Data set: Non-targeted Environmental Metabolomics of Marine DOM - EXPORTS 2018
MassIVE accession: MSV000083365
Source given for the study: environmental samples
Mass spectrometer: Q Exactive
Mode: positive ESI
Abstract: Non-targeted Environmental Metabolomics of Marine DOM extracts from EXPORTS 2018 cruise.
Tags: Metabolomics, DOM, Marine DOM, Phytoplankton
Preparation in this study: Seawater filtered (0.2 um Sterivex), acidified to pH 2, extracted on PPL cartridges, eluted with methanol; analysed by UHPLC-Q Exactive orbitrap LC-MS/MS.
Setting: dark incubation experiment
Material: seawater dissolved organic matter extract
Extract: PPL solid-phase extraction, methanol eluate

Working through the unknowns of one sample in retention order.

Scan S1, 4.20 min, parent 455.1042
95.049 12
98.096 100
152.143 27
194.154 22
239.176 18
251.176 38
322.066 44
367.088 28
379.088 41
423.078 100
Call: Neutral losses: CH4O to 423.078. Low-mass fragments fit 152.143 C10H18N+, 98.096 C6H12N+, 95.049 C6H7O+. Tentative formulas, best first: C20H24ClN2O6S+ 0.13.

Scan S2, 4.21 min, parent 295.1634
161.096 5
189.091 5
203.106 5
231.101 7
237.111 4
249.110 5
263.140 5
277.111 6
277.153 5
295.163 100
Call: Likely formula C13H24N2O4 ([M+Na]+, ion C13H24N2NaO4+). Class: Fatty Acyls. This ion alone may not settle the call. Estimated probability 0.90.
Fragment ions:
- 161.096 C11H13O+
- 189.091 C12H13O2+
- 203.106 C13H15O2+ (H9N2NaO2 lost)
- 237.111 C11H18NaO4+ (C2H6N2 lost)
- 249.110 C12H18NaO4+ (CH6N2 lost)
- 277.153 C13H22N2NaO3+ (H2O lost)
- 295.163 C13H24N2NaO4+ precursor

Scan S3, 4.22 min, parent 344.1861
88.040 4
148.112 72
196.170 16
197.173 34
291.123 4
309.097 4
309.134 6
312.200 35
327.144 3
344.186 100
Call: Tentative composition C20H26NO4+. Estimated probability 0.52.
Fragment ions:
- 88.040 C3H6NO2+
- 148.112 C10H14N+
- 196.170 C12H22NO+
- 344.186 C20H26NO4+ precursor

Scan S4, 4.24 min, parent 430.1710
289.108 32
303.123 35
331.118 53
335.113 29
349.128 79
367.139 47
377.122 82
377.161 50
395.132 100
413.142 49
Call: Likely formula C19H24O10 ([M+NH4]+, ion C19H28NO10+). Estimated probability 0.95.
Fragment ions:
- 289.108 C16H17O5+
- 303.123 C17H19O5+
- 331.118 C18H19O6+ (CH9NO4 lost)
- 335.113 C17H19O7+ (C2H9NO3 lost)
- 349.128 C18H21O7+ (CH7NO3 lost)
- 367.139 C18H23O8+ (CH5NO2 lost)
- 377.122 C19H21O8+ (2 H2O + NH3 lost)

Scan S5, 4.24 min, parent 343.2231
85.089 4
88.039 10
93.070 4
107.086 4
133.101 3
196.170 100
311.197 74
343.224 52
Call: Tentative composition C17H31N2O5+. A better scan would help confirm this. Estimated probability 0.79.
Fragment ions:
- 88.039 C3H6NO2+
- 196.170 C12H22NO+
- 311.197 C16H27N2O4+ (CH4O lost)
- 343.224 C17H31N2O5+ precursor

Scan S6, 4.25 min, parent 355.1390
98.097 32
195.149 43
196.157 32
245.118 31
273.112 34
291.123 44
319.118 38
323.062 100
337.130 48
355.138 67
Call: Likely formula C17H22O8 ([M+H]+, ion C17H23O8+). Estimated probability 0.86.
Fragment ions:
- 245.118 C15H17O3+
- 273.112 C16H17O4+ (CH6O4 lost)
- 291.123 C16H19O5+ (CH2O2 + H2O lost)
- 319.118 C17H19O6+ (2 H2O lost)
- 355.138 C17H23O8+ precursor

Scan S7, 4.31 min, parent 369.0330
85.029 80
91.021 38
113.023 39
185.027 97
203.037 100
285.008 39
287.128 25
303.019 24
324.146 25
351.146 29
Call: Low-mass fragments fit 113.023 C5H5O3+, 85.029 C4H5O2+.

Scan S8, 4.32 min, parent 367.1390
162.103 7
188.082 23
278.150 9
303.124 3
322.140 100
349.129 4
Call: Likely formula C18H22O8 ([M+H]+, ion C18H23O8+). A better scan would help confirm this. Estimated probability 0.81.
Fragment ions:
- 322.140 C17H22O6+•

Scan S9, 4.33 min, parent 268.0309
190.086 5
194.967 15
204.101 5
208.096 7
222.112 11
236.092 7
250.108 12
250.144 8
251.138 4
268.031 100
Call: No confident match or formula.

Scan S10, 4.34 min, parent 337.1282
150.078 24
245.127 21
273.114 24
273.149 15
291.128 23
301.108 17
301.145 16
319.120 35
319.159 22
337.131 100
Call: Low-mass fragments fit 150.078 C6H8N5+.

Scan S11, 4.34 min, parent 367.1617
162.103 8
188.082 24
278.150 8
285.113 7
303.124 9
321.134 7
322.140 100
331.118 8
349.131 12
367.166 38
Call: Tentative composition C16H23N4O6+. A better scan would help confirm this. Estimated probability 0.74.
Fragment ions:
- 162.103 C9H12N3+
- 188.082 C10H10N3O+
- 278.150 C14H20N3O3+ (C2H3NO3 lost)
- 322.140 C15H20N3O5+ (CH3NO lost)
- 367.166 C16H23N4O6+ precursor

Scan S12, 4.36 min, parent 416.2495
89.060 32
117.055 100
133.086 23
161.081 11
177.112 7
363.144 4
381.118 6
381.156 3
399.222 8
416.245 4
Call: [M+NH4]+ of C17H34O10; a weak lead is COC(=O)COCCOCCOCCOCCOCCOCCOCCO or something close to it. Class: Carboxylic acids and derivatives. Estimated probability 0.52.
Candidates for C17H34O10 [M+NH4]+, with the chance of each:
- COC(=O)COCCOCCOCCOCCOCCOCCOCCO 38%
- none of these 62%
Fragment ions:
- 89.060 C4H9O2+
- 117.055 C5H9O3+
- 133.086 C6H13O3+
- 161.081 C7H13O4+
- 177.112 C8H17O4+
- 399.222 C17H35O10+ (NH3 lost)
- 416.245 C17H38NO10+ precursor

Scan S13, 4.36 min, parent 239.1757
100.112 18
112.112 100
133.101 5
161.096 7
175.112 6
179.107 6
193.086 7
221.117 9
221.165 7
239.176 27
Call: Likely formula C13H22N2O2 ([M+H]+, ion C13H23N2O2+). Estimated probability 0.82.
Fragment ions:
- 100.112 C6H14N+
- 112.112 C7H14N+
- 133.101 C10H13+
- 161.096 C11H13O+ (C2H10N2O lost)
- 175.112 C12H15O+ (CH8N2O lost)
- 179.107 C11H15O2+ (C2H8N2 lost)
- 221.165 C13H21N2O+ (H2O lost)
- 239.176 C13H23N2O2+ precursor

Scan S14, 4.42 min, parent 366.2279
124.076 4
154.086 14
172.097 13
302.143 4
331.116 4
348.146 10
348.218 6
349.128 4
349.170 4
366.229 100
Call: The ion is C20H32NO5+.

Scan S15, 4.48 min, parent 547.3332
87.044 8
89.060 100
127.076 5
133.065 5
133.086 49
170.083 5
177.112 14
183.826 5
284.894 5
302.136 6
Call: [M+H]+ of C24H50O13, probably dodecaethylene glycol, OCCOCCOCCOCCOCCOCCOCCOCCOCCOCCOCCOCCO. Class: Organooxygen compounds. Estimated probability 0.82.
Candidates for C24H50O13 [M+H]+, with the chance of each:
- dodecaethylene glycol, OCCOCCOCCOCCOCCOCCOCCOCCOCCOCCOCCOCCO 82%
- none of these 18%
Fragment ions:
- 87.044 C4H7O2+
- 89.060 C4H9O2+
- 133.065 C9H9O+
- 133.086 C6H13O3+
- 177.112 C8H17O4+
